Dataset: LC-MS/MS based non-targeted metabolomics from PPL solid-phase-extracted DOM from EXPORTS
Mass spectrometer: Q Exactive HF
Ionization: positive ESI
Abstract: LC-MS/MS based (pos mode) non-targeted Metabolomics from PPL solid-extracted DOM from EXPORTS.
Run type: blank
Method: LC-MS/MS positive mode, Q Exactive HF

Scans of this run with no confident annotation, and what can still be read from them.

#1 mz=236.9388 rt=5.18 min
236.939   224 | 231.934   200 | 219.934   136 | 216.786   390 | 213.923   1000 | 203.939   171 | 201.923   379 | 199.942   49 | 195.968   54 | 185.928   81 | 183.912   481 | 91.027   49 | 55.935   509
Likely inorganic or metal-containing ion.

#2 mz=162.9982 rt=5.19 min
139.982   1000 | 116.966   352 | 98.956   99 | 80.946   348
Likely inorganic or metal-containing ion.

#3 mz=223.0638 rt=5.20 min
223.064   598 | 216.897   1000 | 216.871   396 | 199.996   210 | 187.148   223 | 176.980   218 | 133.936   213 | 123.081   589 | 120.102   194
No confident formula. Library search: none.

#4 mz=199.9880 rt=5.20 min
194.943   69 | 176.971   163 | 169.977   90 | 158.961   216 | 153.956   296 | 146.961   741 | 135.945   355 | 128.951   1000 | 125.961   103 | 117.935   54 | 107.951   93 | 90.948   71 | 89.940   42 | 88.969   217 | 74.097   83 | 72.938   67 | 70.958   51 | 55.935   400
Likely inorganic or metal-containing ion.

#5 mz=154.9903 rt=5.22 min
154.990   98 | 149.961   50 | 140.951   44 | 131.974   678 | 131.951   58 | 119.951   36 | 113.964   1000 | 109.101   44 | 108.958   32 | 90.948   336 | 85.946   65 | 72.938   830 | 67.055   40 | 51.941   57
Likely inorganic or metal-containing ion.

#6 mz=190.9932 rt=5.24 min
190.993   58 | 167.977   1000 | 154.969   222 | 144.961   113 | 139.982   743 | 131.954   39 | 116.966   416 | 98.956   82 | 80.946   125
Likely inorganic or metal-containing ion.

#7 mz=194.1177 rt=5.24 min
194.118   1000 precursor | 172.184   41 | 170.974   196 | 141.970   224 | 135.044   965 C8H7O2+ (C3H9N lost) | 97.889   36 | 82.933   78 | 58.066   262 C3H8N+ (C8H8O2 lost)
The ion is C11H16NO2+. A better scan would help confirm this.

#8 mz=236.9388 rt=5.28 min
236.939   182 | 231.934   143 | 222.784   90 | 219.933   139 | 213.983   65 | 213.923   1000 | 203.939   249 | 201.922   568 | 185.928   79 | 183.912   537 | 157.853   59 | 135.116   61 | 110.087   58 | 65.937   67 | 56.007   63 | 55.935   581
Likely inorganic or metal-containing ion.

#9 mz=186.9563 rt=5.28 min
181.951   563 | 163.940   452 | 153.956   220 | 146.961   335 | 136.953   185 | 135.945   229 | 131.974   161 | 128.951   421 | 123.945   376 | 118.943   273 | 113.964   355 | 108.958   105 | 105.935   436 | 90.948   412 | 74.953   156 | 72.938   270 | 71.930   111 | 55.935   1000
Likely inorganic or metal-containing ion.

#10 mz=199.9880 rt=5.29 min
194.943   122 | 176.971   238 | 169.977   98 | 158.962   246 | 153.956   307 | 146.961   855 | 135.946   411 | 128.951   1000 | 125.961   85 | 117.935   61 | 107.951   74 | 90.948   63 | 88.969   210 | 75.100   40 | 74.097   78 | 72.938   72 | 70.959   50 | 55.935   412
Likely inorganic or metal-containing ion.

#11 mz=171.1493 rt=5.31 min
171.149   927 precursor | 148.977   496 | 148.019   56 | 130.966   171 | 130.008   31 | 125.961   100 | 120.024   32 | 107.951   90 | 97.008   40 | 89.940   139 | 89.071   1000 C3H9N2O+ (C6H10 lost) | 83.086   246 C6H11+ (C3H8N2O lost) | 72.045   861 C3H6NO+ (C6H13N lost) | 55.055   106 C4H7+ (C5H12N2O lost)
Likely formula C9H18N2O ([M+H]+, ion C9H19N2O+).
Ranked candidates for C9H18N2O [M+H]+: 49% 3-Cyclohexyl-1,1-dimethylurea, CN(C)C(=O)NC1CCCCC1; 51% none of these

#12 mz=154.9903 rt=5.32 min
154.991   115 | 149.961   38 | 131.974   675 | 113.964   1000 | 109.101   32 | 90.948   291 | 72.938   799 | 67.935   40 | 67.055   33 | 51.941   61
Likely inorganic or metal-containing ion.

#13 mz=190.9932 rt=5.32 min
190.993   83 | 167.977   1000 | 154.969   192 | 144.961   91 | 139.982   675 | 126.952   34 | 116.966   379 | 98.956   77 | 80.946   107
Likely inorganic or metal-containing ion.

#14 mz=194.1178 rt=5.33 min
194.118   1000 precursor | 170.974   189 | 164.964   46 | 141.970   246 | 135.044   891 C8H7O2+ (C3H9N lost) | 100.112   41 | 82.934   88 | 58.066   271 C3H8N+ (C8H8O2 lost)
Tentatively (4-carboxyphenyl)methyl-trimethylazanium, C[N+](C)(C)Cc1ccc(C(=O)O)cc1 (C11H16NO2, [M]+).
Ranked candidates for C11H16NO2 [M]+: 54% (4-carboxyphenyl)methyl-trimethylazanium, C[N+](C)(C)Cc1ccc(C(=O)O)cc1; 6% (3-carboxyphenyl)methyl-trimethylazanium, C[N+](C)(C)Cc1cccc(C(=O)O)c1; 40% none of these

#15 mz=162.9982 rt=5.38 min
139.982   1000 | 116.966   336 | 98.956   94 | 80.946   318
Likely inorganic or metal-containing ion.

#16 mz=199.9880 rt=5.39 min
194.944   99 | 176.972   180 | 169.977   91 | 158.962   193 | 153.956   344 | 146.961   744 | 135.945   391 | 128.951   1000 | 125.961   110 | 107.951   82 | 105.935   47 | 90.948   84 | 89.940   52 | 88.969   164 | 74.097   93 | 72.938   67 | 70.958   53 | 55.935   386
Likely inorganic or metal-containing ion.

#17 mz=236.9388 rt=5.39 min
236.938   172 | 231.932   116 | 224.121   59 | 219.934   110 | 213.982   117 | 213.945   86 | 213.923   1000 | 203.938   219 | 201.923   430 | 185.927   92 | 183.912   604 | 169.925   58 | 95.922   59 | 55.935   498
Likely inorganic or metal-containing ion.

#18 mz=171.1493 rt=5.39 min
171.149   872 precursor | 148.977   589 | 148.018   62 | 130.967   177 | 125.961   109 | 107.951   144 | 97.008   53 | 89.940   182 | 89.071   1000 C3H9N2O+ (C6H10 lost) | 83.086   266 C6H11+ (C3H8N2O lost) | 72.045   842 C3H6NO+ (C6H13N lost) | 71.930   42 | 55.055   62 C4H7+ (C5H12N2O lost)
[M+H]+ of C9H18N2O; a weak lead is 3-Cyclohexyl-1,1-dimethylurea, CN(C)C(=O)NC1CCCCC1 or something close to it.
Ranked candidates for C9H18N2O [M+H]+: 48% 3-Cyclohexyl-1,1-dimethylurea, CN(C)C(=O)NC1CCCCC1; 52% none of these

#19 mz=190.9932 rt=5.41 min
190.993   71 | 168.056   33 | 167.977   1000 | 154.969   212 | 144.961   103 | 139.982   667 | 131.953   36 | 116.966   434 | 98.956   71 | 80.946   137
Likely inorganic or metal-containing ion.

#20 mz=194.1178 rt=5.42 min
194.117   1000 precursor | 170.972   247 | 141.971   326 | 135.044   879 C8H7O2+ (C3H9N lost) | 82.933   72 | 79.886   44 | 58.066   221 C3H8N+ (C8H8O2 lost)
Likely formula C11H15NO2 ([M+H]+, ion C11H16NO2+). A better scan would help confirm this.
Ranked candidates for C11H15NO2 [M+H]+: 7% 1,3-Benzodioxolylbutanamine, CCC(N)Cc1ccc2c(c1)OCO2; 5% CNC(C)Cc1cccc(C(=O)O)c1 (in silico); 88% none of these

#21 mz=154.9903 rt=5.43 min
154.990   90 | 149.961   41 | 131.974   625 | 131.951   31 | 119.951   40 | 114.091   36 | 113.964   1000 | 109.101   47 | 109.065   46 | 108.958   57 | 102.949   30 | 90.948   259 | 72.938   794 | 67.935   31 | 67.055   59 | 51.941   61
Likely inorganic or metal-containing ion.

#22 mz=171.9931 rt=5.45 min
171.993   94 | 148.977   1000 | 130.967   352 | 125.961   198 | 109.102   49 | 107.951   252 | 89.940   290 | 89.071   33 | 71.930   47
Likely inorganic or metal-containing ion.

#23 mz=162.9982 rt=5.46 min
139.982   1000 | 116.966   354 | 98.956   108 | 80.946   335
Likely inorganic or metal-containing ion.

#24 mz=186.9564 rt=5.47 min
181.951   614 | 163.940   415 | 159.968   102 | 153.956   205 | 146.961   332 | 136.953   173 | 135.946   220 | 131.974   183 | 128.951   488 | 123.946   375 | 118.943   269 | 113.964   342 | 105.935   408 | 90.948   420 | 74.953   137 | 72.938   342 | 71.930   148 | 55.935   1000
Likely inorganic or metal-containing ion.

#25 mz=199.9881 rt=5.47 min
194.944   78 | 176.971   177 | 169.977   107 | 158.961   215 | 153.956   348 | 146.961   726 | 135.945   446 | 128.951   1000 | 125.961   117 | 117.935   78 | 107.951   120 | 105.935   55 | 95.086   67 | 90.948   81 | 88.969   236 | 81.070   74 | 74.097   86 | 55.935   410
Likely inorganic or metal-containing ion.
